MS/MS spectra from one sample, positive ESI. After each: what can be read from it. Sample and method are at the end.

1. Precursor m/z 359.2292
strong (>30%): 201.1240 [C9H17N2O3+] 86.0966 [C5H12N+]
medium (5-30%): 229.1184 [C10H17N2O4+] 202.1275 200.1398 [C9H18N3O2+] 185.1289 [C9H17N2O2+] 183.1131 [C9H15N2O2+] 157.1338 [C8H17N2O+] 156.1021 [C8H14NO2+] 141.1027 [C7H13N2O+] 137.0600 [C8H9O2+] 132.1023 [C6H14NO2+] 123.0444 [C7H7O2+] 70.0655 [C4H8N+]
Annotation: [M+H]+ of C16H30N4O5; a weak lead is Asn-Ile-Leu, CCC(C)C(NC(=O)C(N)CC(N)=O)C(=O)NC(CC(C)C)C(=O)O or something close to it. Class: Polypeptides. (p = 0.52). Elutes at 156 s.

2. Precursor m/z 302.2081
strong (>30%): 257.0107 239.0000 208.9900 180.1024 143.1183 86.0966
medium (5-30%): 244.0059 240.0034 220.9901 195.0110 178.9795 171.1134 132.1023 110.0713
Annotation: Likely formula C14H27N3O4 ([M+H]+, ion C14H28N3O4+). Elutes at 158 s.

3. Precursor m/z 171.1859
strong (>30%): 142.1469 100.1122 [C6H14N+]
medium (5-30%): 171.1858 [C10H23N2+ precursor] 148.9773 130.9668 128.1437 [C8H18N+] 113.1075 [C6H13N2+] 101.1156 89.0711 86.0966 [C5H12N+] 72.0811 [C4H10N+]
weak (<5%): 150.0144 143.1501 72.0447
Annotation: Likely formula C10H22N2 ([M+H]+, ion C10H23N2+). (p = 0.88). Elutes at 159 s.
Structure candidates for C10H22N2 [M+H]+, most likely first: N,N,N',N'-tetraethylethene-1,2-diamine, CCN(C=CN(CC)CC)CC 17%; not listed 83%

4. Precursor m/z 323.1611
strong (>30%): 182.0817 [C9H12NO3+] 164.0708 [C9H10NO2+]
medium (5-30%): 183.0851 165.0742 136.0762 [C8H10NO+] 124.0761 [C7H10NO+]
Annotation: Best ion formula, uncertain: C16H23N2O5+. (p = 0.51). Elutes at 160 s.

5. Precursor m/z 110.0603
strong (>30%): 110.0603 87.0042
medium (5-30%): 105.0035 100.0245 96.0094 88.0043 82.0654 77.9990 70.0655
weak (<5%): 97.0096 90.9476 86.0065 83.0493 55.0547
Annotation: Ion formula C6H8NO+; adduct and structure open. This scan alone may not settle the call. Some main peaks are unassigned, so the spectrum may be mixed. Elutes at 161 s.

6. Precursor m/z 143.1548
strong (>30%): 114.1155 100.1122 [C6H14N+] 84.9599
medium (5-30%): 143.1547 [C8H19N2+ precursor] 122.0197 121.9665 120.0239 115.1188 102.9705 85.0762 [C4H9N2+] 72.0811 [C4H10N+]
weak (<5%): 98.0966 [C6H12N+] 98.0602 97.0078
Annotation: Likely formula C8H18N2 ([M+H]+, ion C8H19N2+). (p = 0.74). Elutes at 161 s.

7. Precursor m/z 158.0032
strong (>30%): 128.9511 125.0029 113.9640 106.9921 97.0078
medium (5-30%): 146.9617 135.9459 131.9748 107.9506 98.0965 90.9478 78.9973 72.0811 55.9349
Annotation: No confident formula. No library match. Elutes at 162 s.

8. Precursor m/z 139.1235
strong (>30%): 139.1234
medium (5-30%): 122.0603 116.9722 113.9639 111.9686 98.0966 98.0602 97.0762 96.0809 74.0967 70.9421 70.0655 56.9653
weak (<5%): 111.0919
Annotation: Best ion formula, uncertain: C8H15N2+. The call may need more than this one scan. Elutes at 162 s.

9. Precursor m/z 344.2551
strong (>30%): 185.1653 [C10H21N2O+] 86.0966 [C5H12N+] 72.0811 [C4H10N+]
medium (5-30%): 231.1707 [C11H23N2O3+] 213.1600 [C11H21N2O2+] 186.1690 91.8890 89.0600 70.0654 [C4H8N+]
weak (<5%): 327.2025 311.0391 204.0636 173.1286 [C8H17N2O2+] 133.0866
Annotation: [M+H]+ of C17H33N3O4; a weak lead is Val-Leu-Ile, CCC(C)C(NC(=O)C(CC(C)C)NC(=O)C(N)C(C)C)C(=O)O or something close to it. Class: Polypeptides. (p = 0.51). Elutes at 163 s.
Structure candidates for C17H33N3O4 [M+H]+, most likely first: Val-Ile-Ile, CCC(C)C(NC(=O)C(NC(=O)C(N)C(C)C)C(C)CC)C(=O)O 6%; Val-Ile-Leu, CCC(C)C(NC(=O)C(N)C(C)C)C(=O)NC(CC(C)C)C(=O)O 4%; Val-Leu-Ile, CCC(C)C(NC(=O)C(CC(C)C)NC(=O)C(N)C(C)C)C(=O)O 3%; not listed 87%

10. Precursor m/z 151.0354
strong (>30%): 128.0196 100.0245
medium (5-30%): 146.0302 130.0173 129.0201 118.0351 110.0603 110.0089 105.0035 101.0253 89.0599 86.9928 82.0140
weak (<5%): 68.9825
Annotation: Likely magnesium adduct ion: MgC5H7N2O2+. (p = 0.79). Elutes at 166 s.

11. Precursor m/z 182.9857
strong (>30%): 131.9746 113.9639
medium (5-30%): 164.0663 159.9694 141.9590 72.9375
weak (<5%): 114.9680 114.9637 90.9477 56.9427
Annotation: Reads as inorganic or metal-containing ion. (p = 0.80). Elutes at 168 s.

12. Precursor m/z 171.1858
strong (>30%): 142.1469 100.1122 [C6H14N+]
medium (5-30%): 171.1858 [C10H23N2+ precursor] 148.9772 143.1502 130.9669 128.1438 [C8H18N+] 113.1076 [C6H13N2+] 101.1157 89.0711 86.0966 [C5H12N+] 72.0811 [C4H10N+]
weak (<5%): 88.9527 72.0447
Annotation: Likely formula C10H22N2 ([M+H]+, ion C10H23N2+). (p = 0.89). Elutes at 170 s.
Structure candidates for C10H22N2 [M+H]+, most likely first: N,N,N',N'-tetraethylethene-1,2-diamine, CCN(C=CN(CC)CC)CC 17%; not listed 83%

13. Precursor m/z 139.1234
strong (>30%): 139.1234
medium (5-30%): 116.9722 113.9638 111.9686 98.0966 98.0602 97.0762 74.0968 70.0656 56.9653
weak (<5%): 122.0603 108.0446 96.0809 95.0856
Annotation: Best ion formula, uncertain: C8H15N2+. This scan alone may not settle the call. Elutes at 177 s.

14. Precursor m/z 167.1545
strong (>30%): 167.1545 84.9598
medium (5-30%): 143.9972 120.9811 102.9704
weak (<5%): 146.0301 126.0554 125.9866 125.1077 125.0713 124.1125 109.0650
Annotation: Best ion formula, uncertain: C10H19N2+. The call may need more than this one scan. Some main peaks are unassigned, so the spectrum may be mixed. Elutes at 180 s.

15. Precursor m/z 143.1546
strong (>30%): 114.1154 100.1122 [C6H14N+] 84.9599
medium (5-30%): 143.1547 [C8H19N2+ precursor] 122.0195 121.9665 120.0239 115.1187 102.9704 98.0966 [C6H12N+] 85.0762 [C4H9N2+] 72.0811 [C4H10N+]
weak (<5%): 113.1075 [C6H13N2+] 97.0078
Annotation: Likely formula C8H18N2 ([M+H]+, ion C8H19N2+). (p = 0.74). Elutes at 183 s.

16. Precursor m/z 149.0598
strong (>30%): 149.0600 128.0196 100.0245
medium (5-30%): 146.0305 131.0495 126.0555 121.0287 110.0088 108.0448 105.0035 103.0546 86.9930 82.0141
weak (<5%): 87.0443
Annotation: Likely formula C9H8O2 ([M+H]+, ion C9H9O2+). Some main peaks are unassigned, so the spectrum may be mixed. Elutes at 184 s.

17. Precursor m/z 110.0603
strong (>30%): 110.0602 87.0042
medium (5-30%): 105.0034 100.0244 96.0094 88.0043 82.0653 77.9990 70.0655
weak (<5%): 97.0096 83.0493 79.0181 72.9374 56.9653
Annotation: Best ion formula, uncertain: C6H8NO+. May be an in-source fragment. Some main peaks are unassigned, so the spectrum may be mixed. Elutes at 186 s.

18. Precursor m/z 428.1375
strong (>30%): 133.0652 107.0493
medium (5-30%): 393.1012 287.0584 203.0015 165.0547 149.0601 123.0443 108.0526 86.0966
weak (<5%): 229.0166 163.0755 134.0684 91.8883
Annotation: Fragments with one fitting formula: 123.0443 C7H7O2+, 107.0493 C7H7O+, 86.0966 C5H12N+. Ranked ion formulas (unconfirmed): C19H26NO8S+ (score 0.33, explains 81%); C22H23ClN3O4+ (score 0.21, explains 84%). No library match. Elutes at 189 s.

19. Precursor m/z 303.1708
strong (>30%): 180.1022 [C10H14NO2+]
medium (5-30%): 303.1703 [C17H23N2O3+ precursor] 181.1056 124.0760 [C7H10NO+]
weak (<5%): 138.0918 125.0794 90.9767
Annotation: Best ion formula, uncertain: C17H23N2O3+. (p = 0.53). Elutes at 191 s.

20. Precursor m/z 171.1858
strong (>30%): 142.1468 100.1121 [C6H14N+]
medium (5-30%): 171.1857 [C10H23N2+ precursor] 148.9772 143.1500 113.1075 [C6H13N2+] 101.1156 86.0965 [C5H12N+] 72.0811 [C4H10N+]
weak (<5%): 141.1389 130.9669 128.1437 [C8H18N+] 89.0710 72.0447
Annotation: Likely formula C10H22N2 ([M+H]+, ion C10H23N2+). (p = 0.89). Elutes at 191 s.
Structure candidates for C10H22N2 [M+H]+, most likely first: N,N,N',N'-tetraethylethene-1,2-diamine, CCN(C=CN(CC)CC)CC 17%; not listed 83%

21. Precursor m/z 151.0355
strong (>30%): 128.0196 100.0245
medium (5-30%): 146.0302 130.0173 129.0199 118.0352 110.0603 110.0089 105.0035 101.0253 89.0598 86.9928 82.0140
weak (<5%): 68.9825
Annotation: Likely magnesium adduct ion: MgC5H7N2O2+. (p = 0.79). Elutes at 195 s.

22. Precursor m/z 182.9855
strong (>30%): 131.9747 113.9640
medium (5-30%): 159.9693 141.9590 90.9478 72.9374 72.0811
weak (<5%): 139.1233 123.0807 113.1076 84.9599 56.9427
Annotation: Reads as inorganic or metal-containing ion. (p = 0.80). Elutes at 195 s.

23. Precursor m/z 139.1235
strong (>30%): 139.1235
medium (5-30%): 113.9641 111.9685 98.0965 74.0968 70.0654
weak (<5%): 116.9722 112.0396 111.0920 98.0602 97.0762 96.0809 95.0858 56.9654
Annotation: Best ion formula, uncertain: C8H15N2+. The call may need more than this one scan. Elutes at 200 s.

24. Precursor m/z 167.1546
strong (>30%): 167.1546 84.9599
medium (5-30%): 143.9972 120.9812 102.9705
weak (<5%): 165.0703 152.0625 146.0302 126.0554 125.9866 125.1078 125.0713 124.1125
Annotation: Best ion formula, uncertain: C10H19N2+. The call may need more than this one scan. Some main peaks are unassigned, so the spectrum may be mixed. Elutes at 201 s.

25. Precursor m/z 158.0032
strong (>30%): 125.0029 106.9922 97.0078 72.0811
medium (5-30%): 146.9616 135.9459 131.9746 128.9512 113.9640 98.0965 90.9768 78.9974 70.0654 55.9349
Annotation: No confident formula. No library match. Elutes at 201 s.

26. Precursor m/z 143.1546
strong (>30%): 114.1154 100.1122 [C6H14N+] 84.9599
medium (5-30%): 143.1547 [C8H19N2+ precursor] 121.9664 120.0239 115.1188 102.9704 98.0966 [C6H12N+] 85.0762 [C4H9N2+] 72.0811 [C4H10N+]
weak (<5%): 122.0195 113.1076 [C6H13N2+] 98.0603
Annotation: Likely formula C8H18N2 ([M+H]+, ion C8H19N2+). (p = 0.74). Elutes at 204 s.

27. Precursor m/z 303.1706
strong (>30%): 180.1023 [C10H14NO2+]
medium (5-30%): 181.1056 124.0761 [C7H10NO+] 91.8889 90.9768
weak (<5%): 303.1711 [C17H23N2O3+ precursor] 249.1292 244.0982 243.1012 199.2290 138.0919 [C8H12NO+] 137.9826 127.0756 93.0699
Annotation: Best ion formula, uncertain: C17H23N2O3+. (p = 0.53). Elutes at 205 s.

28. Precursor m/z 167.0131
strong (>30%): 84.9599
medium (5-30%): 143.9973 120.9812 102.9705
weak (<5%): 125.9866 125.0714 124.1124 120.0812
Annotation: Reads as inorganic or metal-containing ion. (p = 0.80). Elutes at 205 s.

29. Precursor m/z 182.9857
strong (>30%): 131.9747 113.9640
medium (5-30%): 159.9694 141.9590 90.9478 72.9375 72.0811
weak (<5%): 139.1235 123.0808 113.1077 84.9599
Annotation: Reads as inorganic or metal-containing ion. (p = 0.80). Elutes at 206 s.

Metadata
Sample origin: Homo sapiens
Acquired on: Q Exactive
Preparation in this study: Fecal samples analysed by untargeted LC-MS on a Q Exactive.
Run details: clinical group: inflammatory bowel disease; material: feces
Data set: IBD Stool Samples Metabolomics
Accession: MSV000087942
